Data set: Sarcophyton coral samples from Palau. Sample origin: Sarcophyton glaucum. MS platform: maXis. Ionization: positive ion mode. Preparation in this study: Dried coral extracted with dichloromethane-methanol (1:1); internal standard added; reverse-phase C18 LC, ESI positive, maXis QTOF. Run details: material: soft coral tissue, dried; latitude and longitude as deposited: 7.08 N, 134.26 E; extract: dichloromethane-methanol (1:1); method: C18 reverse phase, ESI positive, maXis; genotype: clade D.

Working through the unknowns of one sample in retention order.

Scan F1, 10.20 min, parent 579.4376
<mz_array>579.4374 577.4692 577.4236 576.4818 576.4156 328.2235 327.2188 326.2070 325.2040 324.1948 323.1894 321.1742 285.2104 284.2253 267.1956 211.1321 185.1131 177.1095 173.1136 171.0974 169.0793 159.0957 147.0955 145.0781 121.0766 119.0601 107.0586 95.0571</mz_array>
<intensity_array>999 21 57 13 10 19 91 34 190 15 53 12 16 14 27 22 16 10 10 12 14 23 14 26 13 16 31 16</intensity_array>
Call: Fragments with one fitting formula: 119.0601 C7H7N2+.

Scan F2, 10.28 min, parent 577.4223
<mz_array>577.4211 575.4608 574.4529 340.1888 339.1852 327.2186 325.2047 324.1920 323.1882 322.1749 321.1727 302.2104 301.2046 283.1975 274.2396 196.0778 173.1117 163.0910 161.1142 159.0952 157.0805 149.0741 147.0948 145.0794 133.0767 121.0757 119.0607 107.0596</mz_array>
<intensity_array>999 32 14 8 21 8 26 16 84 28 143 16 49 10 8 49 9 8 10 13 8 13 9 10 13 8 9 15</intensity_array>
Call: Fragments with one fitting formula: 119.0607 C7H7N2+.

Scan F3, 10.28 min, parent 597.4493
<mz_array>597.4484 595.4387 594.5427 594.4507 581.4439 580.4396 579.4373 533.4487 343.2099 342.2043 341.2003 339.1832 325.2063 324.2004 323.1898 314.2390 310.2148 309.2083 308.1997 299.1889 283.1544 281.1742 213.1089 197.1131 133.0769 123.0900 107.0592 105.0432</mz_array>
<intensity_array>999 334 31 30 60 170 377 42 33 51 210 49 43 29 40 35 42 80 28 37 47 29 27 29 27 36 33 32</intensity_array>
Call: Mass differences fit H2O to 579.4373.

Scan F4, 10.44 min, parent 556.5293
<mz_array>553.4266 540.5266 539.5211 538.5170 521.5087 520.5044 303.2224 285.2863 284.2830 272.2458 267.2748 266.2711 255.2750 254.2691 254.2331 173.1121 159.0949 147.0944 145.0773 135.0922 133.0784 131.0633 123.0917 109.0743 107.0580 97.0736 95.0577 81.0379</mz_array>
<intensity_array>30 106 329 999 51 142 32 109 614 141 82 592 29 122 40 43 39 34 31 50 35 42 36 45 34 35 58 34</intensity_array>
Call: Mass differences fit H2O to 538.5170. Fragments with one fitting formula: 135.0922 C8H11N2+.

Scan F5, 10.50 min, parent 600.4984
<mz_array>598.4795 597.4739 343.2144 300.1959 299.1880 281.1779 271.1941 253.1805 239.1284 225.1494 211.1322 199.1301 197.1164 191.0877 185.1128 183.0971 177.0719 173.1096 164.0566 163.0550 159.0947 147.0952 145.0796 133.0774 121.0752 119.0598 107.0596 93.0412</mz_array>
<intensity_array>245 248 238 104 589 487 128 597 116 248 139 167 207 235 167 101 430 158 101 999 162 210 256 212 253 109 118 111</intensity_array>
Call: Fragments with one fitting formula: 119.0598 C7H7N2+.

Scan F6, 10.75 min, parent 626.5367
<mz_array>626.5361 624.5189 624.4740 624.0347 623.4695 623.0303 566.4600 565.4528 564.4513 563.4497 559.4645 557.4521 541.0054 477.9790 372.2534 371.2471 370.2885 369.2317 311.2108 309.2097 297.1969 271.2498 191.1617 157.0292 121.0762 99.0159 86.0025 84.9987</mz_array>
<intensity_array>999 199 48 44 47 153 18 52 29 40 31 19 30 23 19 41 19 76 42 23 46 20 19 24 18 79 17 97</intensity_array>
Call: No confident match or formula.

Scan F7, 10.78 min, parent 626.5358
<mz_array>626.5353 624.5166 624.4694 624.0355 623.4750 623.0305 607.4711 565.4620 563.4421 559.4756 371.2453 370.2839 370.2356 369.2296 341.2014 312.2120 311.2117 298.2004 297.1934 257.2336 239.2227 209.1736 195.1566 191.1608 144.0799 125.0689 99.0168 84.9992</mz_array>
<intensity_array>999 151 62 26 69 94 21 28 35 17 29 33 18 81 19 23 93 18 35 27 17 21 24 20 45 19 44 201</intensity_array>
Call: Not annotated.

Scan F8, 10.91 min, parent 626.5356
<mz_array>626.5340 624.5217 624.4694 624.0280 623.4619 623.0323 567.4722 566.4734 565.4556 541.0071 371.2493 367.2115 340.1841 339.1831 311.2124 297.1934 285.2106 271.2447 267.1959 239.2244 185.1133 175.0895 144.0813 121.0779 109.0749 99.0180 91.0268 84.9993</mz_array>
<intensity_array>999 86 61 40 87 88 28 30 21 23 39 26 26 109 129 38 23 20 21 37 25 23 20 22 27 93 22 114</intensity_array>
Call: Fragments with one fitting formula: 144.0813 C10H10N+.

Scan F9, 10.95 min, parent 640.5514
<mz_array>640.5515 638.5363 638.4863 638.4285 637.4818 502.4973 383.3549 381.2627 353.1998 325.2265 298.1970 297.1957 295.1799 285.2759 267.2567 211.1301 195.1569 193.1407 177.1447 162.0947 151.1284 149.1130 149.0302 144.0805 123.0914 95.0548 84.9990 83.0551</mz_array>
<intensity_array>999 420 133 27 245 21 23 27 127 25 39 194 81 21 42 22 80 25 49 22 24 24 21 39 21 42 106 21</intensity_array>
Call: Fragments with one fitting formula: 144.0805 C10H10N+, 123.0914 C7H11N2+.

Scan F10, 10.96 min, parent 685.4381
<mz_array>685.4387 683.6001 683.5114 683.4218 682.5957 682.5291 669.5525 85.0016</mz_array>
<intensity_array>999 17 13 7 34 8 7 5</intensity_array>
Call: Tentative composition C42H63NaO4P+. This ion alone may not settle the call.

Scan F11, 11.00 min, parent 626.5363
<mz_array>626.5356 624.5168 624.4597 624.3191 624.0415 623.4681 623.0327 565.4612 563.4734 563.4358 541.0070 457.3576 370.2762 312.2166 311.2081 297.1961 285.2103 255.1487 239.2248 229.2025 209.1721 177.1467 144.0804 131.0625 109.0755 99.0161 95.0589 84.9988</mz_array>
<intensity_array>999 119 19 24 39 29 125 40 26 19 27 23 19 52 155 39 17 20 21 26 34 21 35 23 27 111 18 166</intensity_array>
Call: Fragments with one fitting formula: 144.0804 C10H10N+, 109.0755 C6H9N2+.

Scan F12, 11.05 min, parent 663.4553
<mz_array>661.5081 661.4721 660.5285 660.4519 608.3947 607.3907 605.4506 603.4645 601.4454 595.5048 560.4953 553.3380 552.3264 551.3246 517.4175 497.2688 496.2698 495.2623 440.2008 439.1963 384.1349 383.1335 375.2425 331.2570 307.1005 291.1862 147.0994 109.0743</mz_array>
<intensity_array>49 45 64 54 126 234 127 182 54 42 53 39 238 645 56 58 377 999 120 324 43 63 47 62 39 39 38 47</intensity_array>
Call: Ion formula C42H64O4P+; adduct and structure open. A better scan would help confirm this.

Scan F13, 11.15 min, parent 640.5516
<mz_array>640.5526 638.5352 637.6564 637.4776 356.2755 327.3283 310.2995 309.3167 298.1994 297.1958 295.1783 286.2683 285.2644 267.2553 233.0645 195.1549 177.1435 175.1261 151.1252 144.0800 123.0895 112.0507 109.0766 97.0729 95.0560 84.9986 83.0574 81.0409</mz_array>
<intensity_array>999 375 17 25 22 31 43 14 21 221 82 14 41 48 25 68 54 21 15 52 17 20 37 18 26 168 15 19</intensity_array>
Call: Fragments with one fitting formula: 112.0507 C4H6N3O+, 109.0766 C6H9N2+.

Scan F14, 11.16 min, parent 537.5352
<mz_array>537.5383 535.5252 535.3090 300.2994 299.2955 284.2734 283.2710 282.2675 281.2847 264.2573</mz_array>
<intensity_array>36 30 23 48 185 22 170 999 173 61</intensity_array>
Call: Ranked ion formulas (unconfirmed): C34H69N2O2+, score 0.21.

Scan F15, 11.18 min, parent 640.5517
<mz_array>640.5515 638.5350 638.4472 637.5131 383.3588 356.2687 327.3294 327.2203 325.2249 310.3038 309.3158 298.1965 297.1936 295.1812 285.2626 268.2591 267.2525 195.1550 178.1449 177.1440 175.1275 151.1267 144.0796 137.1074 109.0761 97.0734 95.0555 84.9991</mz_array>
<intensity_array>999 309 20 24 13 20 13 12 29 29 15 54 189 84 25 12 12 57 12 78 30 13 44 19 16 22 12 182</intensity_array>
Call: Fragments with one fitting formula: 137.1074 C8H13N2+, 109.0761 C6H9N2+.

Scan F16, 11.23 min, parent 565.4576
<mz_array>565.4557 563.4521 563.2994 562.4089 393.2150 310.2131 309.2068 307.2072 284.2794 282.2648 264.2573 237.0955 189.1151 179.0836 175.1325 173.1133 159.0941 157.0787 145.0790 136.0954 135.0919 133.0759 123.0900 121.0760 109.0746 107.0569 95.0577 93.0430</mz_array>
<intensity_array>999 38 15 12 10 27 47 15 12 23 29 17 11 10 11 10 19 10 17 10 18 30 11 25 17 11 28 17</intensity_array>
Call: Fragments with one fitting formula: 135.0919 C8H11N2+.

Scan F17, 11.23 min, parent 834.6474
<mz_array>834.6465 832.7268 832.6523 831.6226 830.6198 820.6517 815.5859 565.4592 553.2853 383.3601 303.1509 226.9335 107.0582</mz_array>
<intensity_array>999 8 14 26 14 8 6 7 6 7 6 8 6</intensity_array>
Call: Tentative composition C47H89NNaO9+. This ion alone may not settle the call.

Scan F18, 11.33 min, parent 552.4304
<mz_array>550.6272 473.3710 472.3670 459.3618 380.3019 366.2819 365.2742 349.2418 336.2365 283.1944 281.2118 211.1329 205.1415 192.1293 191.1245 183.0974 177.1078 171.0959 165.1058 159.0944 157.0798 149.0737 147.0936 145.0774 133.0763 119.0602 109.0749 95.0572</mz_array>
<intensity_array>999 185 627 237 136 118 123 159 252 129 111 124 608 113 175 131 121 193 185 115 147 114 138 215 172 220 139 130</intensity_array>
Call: Fragments with one fitting formula: 119.0602 C7H7N2+.

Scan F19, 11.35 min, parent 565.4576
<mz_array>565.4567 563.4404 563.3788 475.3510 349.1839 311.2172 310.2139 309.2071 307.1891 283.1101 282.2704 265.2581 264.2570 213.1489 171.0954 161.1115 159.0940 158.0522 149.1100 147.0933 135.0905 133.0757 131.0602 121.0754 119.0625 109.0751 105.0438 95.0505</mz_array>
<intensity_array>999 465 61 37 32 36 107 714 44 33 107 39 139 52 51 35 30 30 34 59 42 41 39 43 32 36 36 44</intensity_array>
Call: Ranked ion formulas (unconfirmed): C33H61N2O5+, score 0.12.
